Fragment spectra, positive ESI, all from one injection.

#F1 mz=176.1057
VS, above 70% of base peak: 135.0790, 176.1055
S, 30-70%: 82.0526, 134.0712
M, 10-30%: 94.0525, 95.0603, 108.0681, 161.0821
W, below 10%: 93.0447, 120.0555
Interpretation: Ion formula probably C9H15NNaO+. This ion alone may not settle the call. Observed at 9.8 min.

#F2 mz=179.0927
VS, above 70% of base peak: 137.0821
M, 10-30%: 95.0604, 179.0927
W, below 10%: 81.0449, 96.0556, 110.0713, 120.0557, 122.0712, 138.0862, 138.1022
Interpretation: Likely formula C8H10N4O ([M+H]+, ion C8H11N4O+). Observed at 9.8 min.
Peak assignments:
179.0927 C8H11N4O+ precursor
137.0821 C6H9N4+ (loss of C2H2O)
122.0712 C6H8N3+ (loss of C2H3NO)
120.0557 C6H6N3+ (loss of C2H5NO)
110.0713 C5H8N3+ (loss of C3H3NO)
96.0556 C4H6N3+ (loss of C4H5NO)
95.0604 C5H7N2+ (loss of C3H4N2O)
81.0449 C4H5N2+ (loss of C4H6N2O)

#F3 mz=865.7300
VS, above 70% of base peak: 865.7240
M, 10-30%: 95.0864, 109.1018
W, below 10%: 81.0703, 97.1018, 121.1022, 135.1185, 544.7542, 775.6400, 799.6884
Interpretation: Ion formula probably C54H98NaO6+. Observed at 9.8 min.
Peak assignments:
865.7240 C54H98NaO6+ precursor
135.1185 C10H15+
121.1022 C9H13+
109.1018 C8H13+
97.1018 C7H13+
95.0864 C7H11+
81.0703 C6H9+

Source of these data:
Mass spectrometer: Q Exactive
Run type: blank
Project: hair follicles propimycin detection
Keywords: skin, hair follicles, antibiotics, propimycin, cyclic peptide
